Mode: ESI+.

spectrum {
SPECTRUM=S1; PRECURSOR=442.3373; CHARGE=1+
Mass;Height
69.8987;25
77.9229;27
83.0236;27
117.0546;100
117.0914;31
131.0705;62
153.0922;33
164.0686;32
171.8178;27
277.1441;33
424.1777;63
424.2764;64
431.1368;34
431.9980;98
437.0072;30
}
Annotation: The ion is C21H48NO8+. A better scan would help confirm this. Observed at 386 s.

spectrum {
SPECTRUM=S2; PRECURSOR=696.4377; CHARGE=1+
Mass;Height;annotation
87.0437;18;C4H7O2+
89.0593;100;C4H9O2+ (piece *CCOCCO)
107.0701;6;C4H11O3+ (piece *OCCOCCO)
117.0904;2;
130.0859;2;
131.0700;6;C6H11O3+
133.0856;92;C6H13O3+ (piece *CCOCCOCCO)
149.1170;2;
151.0961;2;
175.0956;2;
177.1119;17;C8H17O4+ (piece *CCOCCOCCOCCO)
221.1383;2;
}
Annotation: [M+NH4]+ of C30H62O16, probably HO-PEG15-OH, OCCOCCOCCOCCOCCOCCOCCOCCOCCOCCOCCOCCOCCOCCOCCO. Class: Organooxygen compounds. Confidence 0.89. Observed at 264 s.
Candidates for C30H62O16 [M+NH4]+, with the chance of each: HO-PEG15-OH, OCCOCCOCCOCCOCCOCCOCCOCCOCCOCCOCCOCCOCCOCCOCCO, p=0.89; other, p=0.11

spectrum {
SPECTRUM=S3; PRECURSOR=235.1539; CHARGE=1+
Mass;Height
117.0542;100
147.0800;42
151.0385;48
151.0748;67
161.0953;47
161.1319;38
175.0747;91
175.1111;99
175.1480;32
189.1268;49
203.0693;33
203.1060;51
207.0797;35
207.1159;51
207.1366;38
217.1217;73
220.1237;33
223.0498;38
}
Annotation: The ion is C11H23O5+. A better scan would help confirm this. Observed at 379 s.

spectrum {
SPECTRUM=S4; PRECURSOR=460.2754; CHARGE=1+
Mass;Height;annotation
59.0488;3;
87.0436;4;C4H7O2+
89.0592;27;C4H9O2+ (piece *CCOCCO)
107.0696;2;
117.0541;100;C5H9O3+
131.0697;3;
133.0855;32;C6H13O3+ (piece *CCOCCOCCO)
161.0804;13;C7H13O4+
175.0964;2;
177.1117;7;C8H17O4+ (piece *CCOCCOCCOCCO)
}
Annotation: [M+NH4]+ of C19H38O11, probably COC(=O)COCCOCCOCCOCCOCCOCCOCCOCCO. Class: Carboxylic acids and derivatives. Confidence 0.74. Observed at 247 s.
Candidates for C19H38O11 [M+NH4]+, with the chance of each: COC(=O)COCCOCCOCCOCCOCCOCCOCCOCCO, p=0.74; O=C(O)CCOCCOCCOCCOCCOCCOCCOCCOCCO, p=0.05; other, p=0.21

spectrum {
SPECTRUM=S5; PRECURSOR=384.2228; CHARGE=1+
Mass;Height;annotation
59.0491;2;
103.0748;2;
117.0541;100;C5H9O3+
118.0573;4;
161.0804;11;C7H13O4+
210.0757;2;
213.0905;1;
215.1057;1;
227.1037;1;
306.1329;2;
324.1438;2;
325.1390;2;
334.1275;2;
339.1606;2;
352.1352;3;
366.1581;2;
367.1497;2;
384.2188;19;C16H34NO9+ precursor
}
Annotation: C16H34NO9+; most likely C16H30O9 as [M+NH4]+. No structure assigned. A better scan would help confirm this. Confidence 0.72. Observed at 257 s.
Candidates for C16H30O9 [M+NH4]+, with the chance of each: CCOC(=O)CCOCCOCCOCCOCCOCC(=O)OC, p=0.35; other, p=0.65

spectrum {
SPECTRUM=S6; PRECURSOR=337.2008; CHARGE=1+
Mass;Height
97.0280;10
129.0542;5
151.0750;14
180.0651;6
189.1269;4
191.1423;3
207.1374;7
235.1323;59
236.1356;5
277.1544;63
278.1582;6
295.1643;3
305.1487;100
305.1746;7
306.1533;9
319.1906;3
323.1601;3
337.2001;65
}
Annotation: The ion is C19H29O5+. A better scan would help confirm this. Observed at 382 s.

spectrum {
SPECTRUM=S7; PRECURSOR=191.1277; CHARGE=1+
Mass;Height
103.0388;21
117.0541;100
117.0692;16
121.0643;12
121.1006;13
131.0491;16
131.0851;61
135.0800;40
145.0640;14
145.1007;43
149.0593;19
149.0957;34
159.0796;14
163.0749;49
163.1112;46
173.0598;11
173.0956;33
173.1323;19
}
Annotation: The ion is C9H19O4+. A better scan would help confirm this. Observed at 369 s.

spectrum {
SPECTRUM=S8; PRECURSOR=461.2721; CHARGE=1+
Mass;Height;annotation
371.2395;1;
389.2500;24;C18H38NaO7+ loss of C3H4O2
461.2715;100;C21H42NaO9+ precursor
}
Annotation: C21H42NaO9+; most likely C21H42O9 as [M+Na]+. No structure assigned. A better scan would help confirm this. Confidence 0.92. Observed at 391 s.
Candidates for C21H42O9 [M+Na]+, with the chance of each: CCCCCCOCCOCCOCCOCCOCCOCCOCCC(=O)O, p=0.42; CC(O)COC(C)COC(C)COC(C)COC(C)COC(C)COCCC(=O)O, p=0.06; other, p=0.52

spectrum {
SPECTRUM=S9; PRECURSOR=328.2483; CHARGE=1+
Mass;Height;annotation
81.0696;2;
95.0853;3;
98.0962;3;
99.0802;3;
107.0852;1;
123.0803;4;C8H11O+
135.1167;5;C10H15+
140.1069;29;C8H14NO+
141.0909;7;C8H13O2+
141.1103;3;
153.1274;3;
158.1174;100;C8H16NO2+
159.1209;8;
176.1280;80;C8H18NO3+
177.1315;7;
310.2375;13;
311.2424;3;
328.2482;25;C18H34NO4+ precursor
}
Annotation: Likely CC(C)CC1NC(=O)CCCCCCCC(C)OC(=O)CC1O or a close isomer (C18H33NO4, [M+H]+). Confidence 0.77. Observed at 469 s.
Candidates for C18H33NO4 [M+H]+, with the chance of each: CC(C)CC1NC(=O)CCCCCCCC(C)OC(=O)CC1O, p=0.32; other, p=0.68

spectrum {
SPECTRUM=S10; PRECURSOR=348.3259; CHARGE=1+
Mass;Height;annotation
91.0537;3;C7H7+
256.2627;7;C16H34NO+ loss of C7H8
348.3253;100;C23H42NO+ precursor
}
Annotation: C23H42NO+; most likely C23H42NO as [M]+. No structure assigned. Class: Benzene and substituted derivatives. A better scan would help confirm this. Confidence 0.84. Observed at 451 s.
Candidates for C23H42NO [M]+, with the chance of each: CCCCCCCCCCCCC(O)C[N+](C)(C)Cc1ccccc1 (in silico), p=0.06; CCCCCCCCCCCCCC(O)[N+](C)(C)Cc1ccccc1 (in silico), p=0.04; benzyl-(1-hydroxytetradecan-2-yl)-dimethylazanium, CCCCCCCCCCCCC(CO)[N+](C)(C)Cc1ccccc1, p=0.03; C[N+](C)(CCCCCCCCCCCCCCO)Cc1ccccc1 (in silico), p=0.03; other, p=0.84

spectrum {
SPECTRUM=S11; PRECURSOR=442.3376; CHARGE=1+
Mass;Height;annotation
73.0649;39;C4H9O+
99.0435;22;C5H7O2+
117.0539;71;C5H9O3+
131.0698;100;C6H11O3+
145.0859;31;C7H13O3+
424.2823;39;
431.9977;40;
}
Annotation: [M+NH4]+ of C21H44O8; best candidate, uncertain: PPG (7), CC(O)COC(C)COC(C)COC(C)COC(C)COC(C)COC(C)CO. A better scan would help confirm this. Confidence 0.60. Observed at 384 s.
Candidates for C21H44O8 [M+NH4]+, with the chance of each: PPG (7), CC(O)COC(C)COC(C)COC(C)COC(C)COC(C)COC(C)CO, p=0.60; other, p=0.40

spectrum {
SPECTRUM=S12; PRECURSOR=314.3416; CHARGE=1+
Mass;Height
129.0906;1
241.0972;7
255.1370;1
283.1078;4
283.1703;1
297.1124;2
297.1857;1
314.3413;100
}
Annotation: Tentative composition C20H44NO+. A better scan would help confirm this. Observed at 477 s.

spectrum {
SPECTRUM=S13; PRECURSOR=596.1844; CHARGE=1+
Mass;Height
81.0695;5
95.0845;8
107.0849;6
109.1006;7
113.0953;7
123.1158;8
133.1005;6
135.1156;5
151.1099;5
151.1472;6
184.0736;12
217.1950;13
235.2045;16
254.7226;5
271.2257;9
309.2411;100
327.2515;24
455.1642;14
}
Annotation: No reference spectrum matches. Formula: undetermined. Neutral losses: C2H8NO4P to 455.1642. Small ions: 151.1472 C11H19+, 133.1005 C10H13+, 113.0953 C7H13O+, 109.1006 C8H13+, 107.0849 C8H11+, 81.0695 C6H9+. Observed at 473 s.

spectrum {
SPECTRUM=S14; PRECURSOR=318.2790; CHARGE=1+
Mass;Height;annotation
91.0539;5;C7H7+
183.1742;1;C12H23O+
226.2161;14;C14H28NO+ loss of C7H8
227.2194;2;
318.2784;100;C21H36NO+ precursor
}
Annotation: C21H36NO+; most likely C21H36NO as [M]+. No structure assigned. Class: Benzene and substituted derivatives. Confidence 0.87. Observed at 426 s.
Candidates for C21H36NO [M]+, with the chance of each: CC(=O)CCCCCCCCCC[N+](C)(C)Cc1ccccc1 (in silico), p=0.23; other, p=0.77

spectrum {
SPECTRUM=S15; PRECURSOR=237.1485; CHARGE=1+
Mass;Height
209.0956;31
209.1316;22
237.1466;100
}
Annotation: The ion is C14H21O3+. A better scan would help confirm this. Observed at 325 s.

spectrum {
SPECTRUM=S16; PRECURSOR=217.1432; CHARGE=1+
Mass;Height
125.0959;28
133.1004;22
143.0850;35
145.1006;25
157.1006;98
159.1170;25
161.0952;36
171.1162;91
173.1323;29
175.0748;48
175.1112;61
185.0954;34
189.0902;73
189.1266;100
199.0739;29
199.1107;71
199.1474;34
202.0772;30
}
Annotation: Tentative composition C11H21O4+. A better scan would help confirm this. Observed at 485 s.

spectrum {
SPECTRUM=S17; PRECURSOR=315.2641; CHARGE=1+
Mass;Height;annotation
85.0278;2;
99.0430;1;
212.2001;100;C13H26NO+ (piece *CCCNC(=O)CCCCCCCCC)
213.2038;11;
241.0852;1;
241.1202;2;
241.1574;1;
255.0988;3;
255.1364;3;
256.1628;2;
259.1326;1;
269.1516;2;
283.0990;2;
283.1335;1;
297.1131;1;
297.1492;3;
297.1844;2;
298.2735;4;
}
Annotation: [M+H]+ of C17H34N2O3, probably 2-[3-(decanoylamino)propyl-dimethylazaniumyl]acetate, CCCCCCCCCC(=O)NCCC[N+](C)(C)CC(=O)[O-]. Confidence 0.71. Observed at 373 s.
Candidates for C17H34N2O3 [M+H]+, with the chance of each: 2-[3-(decanoylamino)propyl-dimethylazaniumyl]acetate, CCCCCCCCCC(=O)NCCC[N+](C)(C)CC(=O)[O-], p=0.71; other, p=0.29

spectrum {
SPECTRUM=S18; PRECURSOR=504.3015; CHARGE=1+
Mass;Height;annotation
59.0488;3;
73.0648;1;
87.0437;5;C4H7O2+
89.0592;29;C4H9O2+ (piece *CCOCCO)
107.0704;2;
117.0541;100;C5H9O3+
130.0865;1;
131.0703;2;
133.0854;31;C6H13O3+ (piece *CCOCCOCCO)
161.0804;13;C7H13O4+
175.0968;1;
177.1119;6;C8H17O4+ (piece *CCOCCOCCOCCO)
472.1638;2;
486.2218;1;
}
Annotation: [M+NH4]+ of C21H42O12, probably COC(=O)COCCOCCOCCOCCOCCOCCOCCOCCOCCO. Class: Carboxylic acids and derivatives. Confidence 0.79. Observed at 260 s.
Candidates for C21H42O12 [M+NH4]+, with the chance of each: COC(=O)COCCOCCOCCOCCOCCOCCOCCOCCOCCO, p=0.79; other, p=0.21

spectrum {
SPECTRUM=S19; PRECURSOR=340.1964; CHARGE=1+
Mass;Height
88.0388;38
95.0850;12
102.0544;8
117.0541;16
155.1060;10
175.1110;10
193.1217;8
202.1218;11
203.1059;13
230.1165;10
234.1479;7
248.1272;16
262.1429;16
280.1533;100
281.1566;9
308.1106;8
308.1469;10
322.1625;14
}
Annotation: Tentative composition C14H30NO8+. A better scan would help confirm this. Observed at 240 s.

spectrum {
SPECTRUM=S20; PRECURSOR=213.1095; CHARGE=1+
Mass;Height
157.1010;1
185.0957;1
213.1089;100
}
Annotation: The ion is C9H18NaO4+. Another ion of the same compound would help confirm this. Observed at 368 s.

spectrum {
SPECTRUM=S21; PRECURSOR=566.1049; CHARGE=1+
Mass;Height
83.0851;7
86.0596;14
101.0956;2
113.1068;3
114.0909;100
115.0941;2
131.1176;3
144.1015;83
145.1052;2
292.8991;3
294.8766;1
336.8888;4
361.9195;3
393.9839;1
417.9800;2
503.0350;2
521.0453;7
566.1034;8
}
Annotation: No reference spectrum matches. Formula: undetermined. Small ions: 144.1015 C7H14NO2+, 114.0909 C6H12NO+, 86.0596 C4H8NO+, 83.0851 C6H11+. Observed at 331 s.

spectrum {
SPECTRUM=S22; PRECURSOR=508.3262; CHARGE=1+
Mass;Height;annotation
86.0961;3;
104.1066;100;C5H14NO+
105.1097;7;
132.1016;33;C6H14NO2+
133.1051;3;
178.1071;8;C7H16NO4+
252.1436;1;
508.3255;77;C28H46NO7+ precursor
}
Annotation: Likely CCC=CCC=CCC=CCC=CCC=CCC(=O)OCC(O)COC(OCC[N+](C)(C)C)C(=O)[O-] or a close isomer (C28H45NO7, [M+H]+). Confidence 0.71. Observed at 493 s.
Candidates for C28H45NO7 [M+H]+, with the chance of each: CCC=CCC=CCC=CCC=CCC=CCC(=O)OCC(O)COC(OCC[N+](C)(C)C)C(=O)[O-], p=0.71; other, p=0.29

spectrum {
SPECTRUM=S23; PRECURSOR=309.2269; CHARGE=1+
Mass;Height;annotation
57.0332;5;C3H5O+
59.0488;100;C3H7O+
99.0801;5;C6H11O+
117.0906;74;C6H13O2+
175.1323;11;C9H19O3+
231.1000;6;
249.1128;5;
249.1280;6;
250.1065;9;
250.1438;6;
277.1216;8;
277.1566;11;
278.1013;15;
278.1410;7;
281.1173;6;
291.1585;7;
292.1197;7;
292.1561;7;
}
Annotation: [M+H]+ of C15H32O6; a weak lead is PPG (5), CC(O)COC(C)COC(C)COC(C)COC(C)CO or something close to it. A better scan would help confirm this. Confidence 0.69. Observed at 299 s.
Candidates for C15H32O6 [M+H]+, with the chance of each: PPG (5), CC(O)COC(C)COC(C)COC(C)COC(C)CO, p=0.41; CC(O)COC(C)COCC(C)OCC(C)OCC(C)O, p=0.08; other, p=0.51

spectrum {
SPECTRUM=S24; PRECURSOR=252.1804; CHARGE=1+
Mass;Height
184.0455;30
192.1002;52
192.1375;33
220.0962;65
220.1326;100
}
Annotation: The ion is C11H26NO5+. Another ion of the same compound would help confirm this. Observed at 379 s.

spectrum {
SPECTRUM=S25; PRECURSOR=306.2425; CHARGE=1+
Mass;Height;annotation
95.0851;3;C7H11+
102.0545;2;C4H8NO2+
107.0852;1;C8H11+
109.1008;3;C8H13+
121.1009;2;C9H13+
123.1164;2;C9H15+
124.0755;1;C7H10NO+
135.1165;1;C10H15+
163.1479;3;C12H19+
164.1512;2;
170.1172;2;C9H16NO2+
184.0966;3;
246.2212;3;C17H28N+ loss of C2H4O2
247.2241;1;
275.1383;2;
288.2314;1;C19H30NO+ loss of H2O
289.0713;5;
306.2422;100;C19H32NO2+ precursor
}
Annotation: The ion is C19H32NO2+. A better scan would help confirm this. Confidence 0.97. Observed at 336 s.

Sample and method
Source given for the study: environmental samples
MS platform: LTQ Orbitrap Elite
Method: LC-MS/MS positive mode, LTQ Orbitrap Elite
Setting: surf zone
Site: Border Field
Extract: PPL solid-phase extraction
Material: seawater or river water
Latitude and longitude as deposited: 32.54 N, 117.13 W
Dataset: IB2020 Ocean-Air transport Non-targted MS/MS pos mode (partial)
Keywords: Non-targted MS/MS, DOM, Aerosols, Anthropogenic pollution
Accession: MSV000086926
